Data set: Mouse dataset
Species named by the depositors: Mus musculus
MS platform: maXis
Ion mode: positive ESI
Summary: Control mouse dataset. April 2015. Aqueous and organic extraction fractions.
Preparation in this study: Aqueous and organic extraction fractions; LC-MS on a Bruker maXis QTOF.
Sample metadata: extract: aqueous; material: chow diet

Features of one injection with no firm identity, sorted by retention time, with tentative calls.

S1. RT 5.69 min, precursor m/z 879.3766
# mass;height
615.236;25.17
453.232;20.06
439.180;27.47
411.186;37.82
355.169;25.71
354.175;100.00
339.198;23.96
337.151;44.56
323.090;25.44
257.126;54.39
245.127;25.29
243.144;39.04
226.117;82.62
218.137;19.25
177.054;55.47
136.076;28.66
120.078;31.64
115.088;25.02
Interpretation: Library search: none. No formula scored well. Fragments with one fitting formula: 136.076 C8H10NO+. Commonly read as 136.076 (tyrosine immonium), though other structures fit.

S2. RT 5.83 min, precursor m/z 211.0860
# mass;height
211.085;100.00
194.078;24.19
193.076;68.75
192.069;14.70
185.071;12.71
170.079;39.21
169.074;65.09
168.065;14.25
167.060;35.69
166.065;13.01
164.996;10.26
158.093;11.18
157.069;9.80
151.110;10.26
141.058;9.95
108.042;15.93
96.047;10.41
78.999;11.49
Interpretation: Likely formula C13H10N2O ([M+H]+, ion C13H11N2O+).

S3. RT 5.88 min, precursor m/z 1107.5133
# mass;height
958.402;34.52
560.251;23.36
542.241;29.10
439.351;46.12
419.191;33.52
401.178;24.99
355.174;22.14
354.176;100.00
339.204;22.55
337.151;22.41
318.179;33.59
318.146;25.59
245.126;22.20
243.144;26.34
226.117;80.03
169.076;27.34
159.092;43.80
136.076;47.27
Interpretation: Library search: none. No formula scored well. Fragments with one fitting formula: 136.076 C8H10NO+. Commonly read as 136.076 (tyrosine immonium), though other structures fit.

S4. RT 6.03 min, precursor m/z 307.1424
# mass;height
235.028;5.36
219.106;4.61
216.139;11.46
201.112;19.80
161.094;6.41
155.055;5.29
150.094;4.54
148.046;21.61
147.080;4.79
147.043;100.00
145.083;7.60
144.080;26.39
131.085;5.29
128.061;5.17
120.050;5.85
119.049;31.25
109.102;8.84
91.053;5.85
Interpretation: Best ion formula, uncertain: C19H19N2O2+. Confidence 0.58.
Candidates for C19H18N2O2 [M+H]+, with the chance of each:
O=C(C=Cc1ccc(O)cc1)NCCc1c[nH]c2ccccc12: 44%
none of these: 56%
Assigned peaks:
119.049 C8H7O+
131.085 C10H11+
144.080 C10H10N+
147.043 C9H7O2+
147.080 C10H11O+

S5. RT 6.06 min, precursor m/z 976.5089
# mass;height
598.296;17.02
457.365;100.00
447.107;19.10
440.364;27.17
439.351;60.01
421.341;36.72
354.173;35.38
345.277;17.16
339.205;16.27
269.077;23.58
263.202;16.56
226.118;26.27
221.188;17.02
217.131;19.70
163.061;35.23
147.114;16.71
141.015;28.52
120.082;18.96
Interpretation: Best ion formula, uncertain: C47H78NO20+. Confidence 0.64.
Assigned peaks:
163.061 C6H11O5+
221.188 C15H25O+
339.205 C18H29NO5+•
345.277 C23H37O2+
354.173 C14H28NO9+
440.364 C30H48O2+•
447.107 C25H19O8+
457.365 C30H49O3+
598.296 C30H46O12+•

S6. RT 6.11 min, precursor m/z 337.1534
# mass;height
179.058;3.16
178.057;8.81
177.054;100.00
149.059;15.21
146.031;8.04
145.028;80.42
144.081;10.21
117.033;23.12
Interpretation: Likely COc1cc(C=CC(=O)NCCc2c[nH]c3ccccc23)ccc1O (C20H20N2O3, [M+H]+). Confidence 0.73.
Candidates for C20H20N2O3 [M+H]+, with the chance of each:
COc1cc(C=CC(=O)NCCc2c[nH]c3ccccc23)ccc1O: 73%
none of these: 27%
Assigned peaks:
117.033 C8H5O+
144.081 C10H10N+ (*CCc1c[nH]c2ccccc12)
145.028 C9H5O2+
149.059 C9H9O2+ (*C=Cc1ccc(O)c(OC)c1)
177.054 C10H9O3+ feruloyl acylium

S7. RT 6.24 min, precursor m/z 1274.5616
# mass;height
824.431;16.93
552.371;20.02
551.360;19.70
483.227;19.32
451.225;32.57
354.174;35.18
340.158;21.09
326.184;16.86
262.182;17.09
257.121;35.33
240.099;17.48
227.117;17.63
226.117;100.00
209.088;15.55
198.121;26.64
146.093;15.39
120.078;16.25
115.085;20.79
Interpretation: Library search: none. No formula scored well. Fragments with one fitting formula: 115.085 C5H11N2O+.

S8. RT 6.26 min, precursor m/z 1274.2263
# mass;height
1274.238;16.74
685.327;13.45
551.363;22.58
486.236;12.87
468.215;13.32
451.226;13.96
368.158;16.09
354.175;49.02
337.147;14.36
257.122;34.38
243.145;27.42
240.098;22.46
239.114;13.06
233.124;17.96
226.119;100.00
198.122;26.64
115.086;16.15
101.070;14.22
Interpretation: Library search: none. No formula scored well. Fragments with one fitting formula: 115.086 C5H11N2O+, 101.070 C4H9N2O+.

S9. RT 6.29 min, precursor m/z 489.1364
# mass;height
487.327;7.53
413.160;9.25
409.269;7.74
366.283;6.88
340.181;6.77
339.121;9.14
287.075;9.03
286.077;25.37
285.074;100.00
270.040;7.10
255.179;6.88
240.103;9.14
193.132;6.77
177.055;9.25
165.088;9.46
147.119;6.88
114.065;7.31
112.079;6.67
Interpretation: Best ion formula, uncertain: C24H25O11+. Confidence 0.79.
Assigned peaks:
177.055 C10H9O3+
285.074 C16H13O5+
287.075 C12H15O8+
339.121 C20H19O5+

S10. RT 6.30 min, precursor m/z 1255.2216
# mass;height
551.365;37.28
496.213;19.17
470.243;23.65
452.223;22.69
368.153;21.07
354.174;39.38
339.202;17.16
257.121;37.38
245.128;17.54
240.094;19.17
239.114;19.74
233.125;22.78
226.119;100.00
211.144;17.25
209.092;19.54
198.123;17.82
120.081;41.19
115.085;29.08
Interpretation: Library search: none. No formula scored well. Fragments with one fitting formula: 120.081 C8H10N+. Commonly read as 120.081 (phenylalanine immonium), though other structures fit.

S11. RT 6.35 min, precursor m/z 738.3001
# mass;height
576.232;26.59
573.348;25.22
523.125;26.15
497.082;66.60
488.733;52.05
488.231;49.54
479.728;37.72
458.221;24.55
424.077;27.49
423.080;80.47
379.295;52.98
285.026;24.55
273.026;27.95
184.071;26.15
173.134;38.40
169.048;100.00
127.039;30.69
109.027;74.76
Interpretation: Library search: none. No formula scored well. Fragments with one fitting formula: 127.039 C6H7O3+.

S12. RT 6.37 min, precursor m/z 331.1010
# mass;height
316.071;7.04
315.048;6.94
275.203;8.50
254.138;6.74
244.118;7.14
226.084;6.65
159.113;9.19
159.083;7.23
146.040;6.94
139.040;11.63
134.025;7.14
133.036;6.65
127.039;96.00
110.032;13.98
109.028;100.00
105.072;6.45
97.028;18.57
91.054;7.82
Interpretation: Likely formula C14H18O9 ([M+H]+, ion C14H19O9+). Confidence 0.78.
Assigned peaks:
91.054 C7H7+
97.028 C5H5O2+
109.028 C6H5O2+
127.039 C6H7O3+

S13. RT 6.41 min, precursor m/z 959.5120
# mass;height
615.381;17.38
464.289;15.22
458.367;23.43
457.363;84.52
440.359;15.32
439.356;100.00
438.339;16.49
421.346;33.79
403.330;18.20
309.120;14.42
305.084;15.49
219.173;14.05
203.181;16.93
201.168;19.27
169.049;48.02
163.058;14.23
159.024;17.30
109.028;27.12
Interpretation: The ion is C48H79O19+. A better scan would help confirm this.

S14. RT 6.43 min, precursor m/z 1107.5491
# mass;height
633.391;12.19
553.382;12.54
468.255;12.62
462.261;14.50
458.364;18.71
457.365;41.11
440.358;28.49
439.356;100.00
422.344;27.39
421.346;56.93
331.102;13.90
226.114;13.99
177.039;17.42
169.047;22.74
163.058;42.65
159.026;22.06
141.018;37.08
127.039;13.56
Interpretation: [M+H]+ of C53H86O24; a weak lead is Soyasaponin A2, CC1(C)CC2C3=CCC4C5(C)CCC(OC6OC(C(=O)O)C(O)C(O)C6OC6OC(CO)C(O)C(O)C6O)C(C)(CO)C5CCC4(C)C3(C)CCC2(C)C(OC2OCC(O)C(OC3OC(CO)C(O)C(O)C3O)C2O)C1O or something close to it. Confidence 0.51.
Candidates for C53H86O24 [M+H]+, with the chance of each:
Soyasaponin A2, CC1(C)CC2C3=CCC4C5(C)CCC(OC6OC(C(=O)O)C(O)C(O)C6OC6OC(CO)C(O)C(O)C6O)C(C)(CO)C5CCC4(C)C3(C)CCC2(C)C(OC2OCC(O)C(OC3OC(CO)C(O)C(O)C3O)C2O)C1O: 51%
CC1(C)CC2C3=CCC4C5(C)CCC(OC6OC(C(=O)O)C(O)C(O)C6OC6OC(CO)C(O)C(O)C6O)C(C)(CO)C5CCC4(C)C3(C)CCC2(C)C(OC2OCC(O)C(O)C2OC2OC(CO)C(O)C(O)C2O)C1O: 3%
none of these: 46%
Assigned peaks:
127.039 C6H7O3+
141.018 C6H5O4+
177.039 C6H9O6+
331.102 C14H19O9+
421.346 C30H45O+
439.356 C30H47O2+
457.365 C30H49O3+
462.261 C26H38O7+•

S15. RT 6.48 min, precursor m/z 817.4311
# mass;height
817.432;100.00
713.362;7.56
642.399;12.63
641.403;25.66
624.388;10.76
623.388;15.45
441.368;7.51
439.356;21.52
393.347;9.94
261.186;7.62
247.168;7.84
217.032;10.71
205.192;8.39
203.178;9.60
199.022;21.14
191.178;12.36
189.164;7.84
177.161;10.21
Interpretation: [M+Na]+ of C42H66O14; probably Wedelin, CC1(C)CCC2(C(=O)OC3OC(CO)C(O)C(O)C3O)CCC3(C)C(=CCC4C5(C)CCC(OC6OC(C(=O)O)C(O)C(O)C6O)C(C)(C)C5CCC43C)C2C1 or a near isomer. Confidence 0.79.
Candidates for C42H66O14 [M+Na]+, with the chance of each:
Wedelin, CC1(C)CCC2(C(=O)OC3OC(CO)C(O)C(O)C3O)CCC3(C)C(=CCC4C5(C)CCC(OC6OC(C(=O)O)C(O)C(O)C6O)C(C)(C)C5CCC43C)C2C1: 25%
CC1CCC2(C(=O)OC3OC(CO)C(O)C(O)C3O)CCC3(C)C(=CCC4C5(C)CCC(OC6OC(C(=O)O)C(O)C(O)C6O)C(C)(C)C5CCC43C)C2C1C: 14%
CC1(C(=O)OC2OC(CO)C(O)C(O)C2O)CCC2(C)CCC3(C)C(=CCC4C5(C)CCC(OC6OC(C(=O)O)C(O)C(O)C6O)C(C)(C)C5CCC43C)C2C1: 6%
none of these: 55%
Assigned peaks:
189.164 C14H21+
191.178 C14H23+
199.022 C6H8NaO6+
203.178 C15H23+
247.168 C16H23O2+
261.186 C17H25O2+
441.368 C28H50NaO2+
623.388 C36H56NaO7+
624.388 C34H56O10+•
642.399 C34H58O11+•
817.432 precursor

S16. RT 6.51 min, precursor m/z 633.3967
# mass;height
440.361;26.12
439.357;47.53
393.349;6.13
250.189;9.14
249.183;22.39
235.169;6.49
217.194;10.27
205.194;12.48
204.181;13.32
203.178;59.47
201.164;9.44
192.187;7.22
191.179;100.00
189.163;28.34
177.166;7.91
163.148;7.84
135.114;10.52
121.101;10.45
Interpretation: [M+H]+ of C36H56O9; probably Calenduloside E, CC1(C)CCC2(C(=O)O)CCC3(C)C(=CCC4C5(C)CCC(OC6OC(C(=O)O)C(O)C(O)C6O)C(C)(C)C5CCC43C)C2C1 or a near isomer. Likely class: Prenol lipids. Confidence 0.78.
Candidates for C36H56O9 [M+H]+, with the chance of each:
Calenduloside E, CC1(C)CCC2(C(=O)O)CCC3(C)C(=CCC4C5(C)CCC(OC6OC(C(=O)O)C(O)C(O)C6O)C(C)(C)C5CCC43C)C2C1: 78%
CC1CCC2(C(=O)O)CCC3(C)C(=CCC4C5(C)CCC(OC(=O)C(O)C(O)C(O)C(O)C=O)C(C)(C)C5CCC43C)C2C1C: 4%
none of these: 18%
Assigned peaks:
121.101 C9H13+
163.148 C12H19+
189.163 C14H21+
191.179 C14H23+
201.164 C15H21+
203.178 C15H23+
205.194 C15H25+
217.194 C16H25+
235.169 C15H23O2+
249.183 C16H25O2+
393.349 C29H45+
439.357 C30H47O2+

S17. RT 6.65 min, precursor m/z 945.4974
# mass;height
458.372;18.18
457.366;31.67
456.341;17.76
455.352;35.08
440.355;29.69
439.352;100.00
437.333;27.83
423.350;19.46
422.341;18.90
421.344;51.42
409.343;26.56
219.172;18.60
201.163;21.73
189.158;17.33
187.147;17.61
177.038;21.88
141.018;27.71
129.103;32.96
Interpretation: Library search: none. No formula scored well. Fragments with one fitting formula: 141.018 C6H5O4+, 129.103 C6H13N2O+.

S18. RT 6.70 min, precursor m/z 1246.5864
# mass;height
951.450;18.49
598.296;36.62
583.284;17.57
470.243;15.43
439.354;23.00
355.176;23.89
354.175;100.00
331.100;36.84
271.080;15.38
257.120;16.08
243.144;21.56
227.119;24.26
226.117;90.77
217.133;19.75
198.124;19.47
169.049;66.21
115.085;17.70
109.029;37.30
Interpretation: Best ion formula, uncertain: C60H93O27+. The selected precursor is its M+1 isotope peak.

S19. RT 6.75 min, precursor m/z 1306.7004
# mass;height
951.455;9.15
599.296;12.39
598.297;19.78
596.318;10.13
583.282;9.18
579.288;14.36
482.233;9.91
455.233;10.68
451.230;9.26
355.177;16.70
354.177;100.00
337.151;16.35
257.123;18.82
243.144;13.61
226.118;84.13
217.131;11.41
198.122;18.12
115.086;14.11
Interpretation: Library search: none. No formula scored well. Fragments with one fitting formula: 115.086 C5H11N2O+.

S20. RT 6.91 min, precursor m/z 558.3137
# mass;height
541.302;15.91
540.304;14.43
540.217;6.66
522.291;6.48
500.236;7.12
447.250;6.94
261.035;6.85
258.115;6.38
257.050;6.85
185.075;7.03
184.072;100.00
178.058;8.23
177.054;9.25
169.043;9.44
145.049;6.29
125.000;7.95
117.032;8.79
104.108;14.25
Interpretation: Best ion formula, uncertain: C28H49NO8P+. A better scan would help confirm this. Confidence 0.71.
Assigned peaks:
117.032 C8H5O+
125.000 C2H6O4P+
145.049 C6H9O4+
177.054 C10H9O3+
184.072 C5H15NO4P+
447.250 C22H40O7P+
540.304 C28H47NO7P+

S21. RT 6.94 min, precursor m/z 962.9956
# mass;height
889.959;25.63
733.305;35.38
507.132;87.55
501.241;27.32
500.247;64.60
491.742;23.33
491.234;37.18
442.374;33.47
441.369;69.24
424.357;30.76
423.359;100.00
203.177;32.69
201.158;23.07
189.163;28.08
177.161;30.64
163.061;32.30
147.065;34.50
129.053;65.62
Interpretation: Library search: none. No formula scored well.

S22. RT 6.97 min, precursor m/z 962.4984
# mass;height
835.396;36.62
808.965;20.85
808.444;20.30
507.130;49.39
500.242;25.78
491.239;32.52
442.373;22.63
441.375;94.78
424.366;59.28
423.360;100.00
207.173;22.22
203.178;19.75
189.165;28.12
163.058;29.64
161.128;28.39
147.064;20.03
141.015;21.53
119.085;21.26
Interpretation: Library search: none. No formula scored well. Fragments with one fitting formula: 119.085 C9H11+.

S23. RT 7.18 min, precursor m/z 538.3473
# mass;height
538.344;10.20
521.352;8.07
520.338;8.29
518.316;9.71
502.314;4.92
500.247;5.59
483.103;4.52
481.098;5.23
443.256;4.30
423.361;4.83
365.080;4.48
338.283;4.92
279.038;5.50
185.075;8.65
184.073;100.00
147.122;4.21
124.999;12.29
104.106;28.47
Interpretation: Likely formula C26H52NO8P ([M+H]+, ion C26H53NO8P+). A better scan would help confirm this. Confidence 0.74.
Assigned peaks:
124.999 C2H6O4P+
184.073 C5H15NO4P+
423.361 C23H52O4P+
443.256 C23H40O6P+
520.338 C26H51NO7P+
538.344 precursor

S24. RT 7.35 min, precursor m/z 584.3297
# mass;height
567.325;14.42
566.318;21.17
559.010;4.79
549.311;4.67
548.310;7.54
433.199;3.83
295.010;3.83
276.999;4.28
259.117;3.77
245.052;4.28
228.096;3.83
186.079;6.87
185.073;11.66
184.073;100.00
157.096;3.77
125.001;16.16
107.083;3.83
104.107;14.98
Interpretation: A weak lead: PC 22:5, C30H50NO8P, [M+H]+. A better scan would help confirm this. Confidence 0.64.
Assigned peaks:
104.107 C5H14NO+
184.073 C5H15NO4P+
548.310 C30H47NO6P+

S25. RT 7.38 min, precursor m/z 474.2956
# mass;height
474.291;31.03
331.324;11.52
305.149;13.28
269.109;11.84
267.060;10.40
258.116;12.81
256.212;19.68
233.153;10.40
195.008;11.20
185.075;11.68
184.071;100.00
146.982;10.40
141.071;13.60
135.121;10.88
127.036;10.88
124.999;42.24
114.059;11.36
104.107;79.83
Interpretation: Best ion formula, uncertain: C24H45NO6P+.
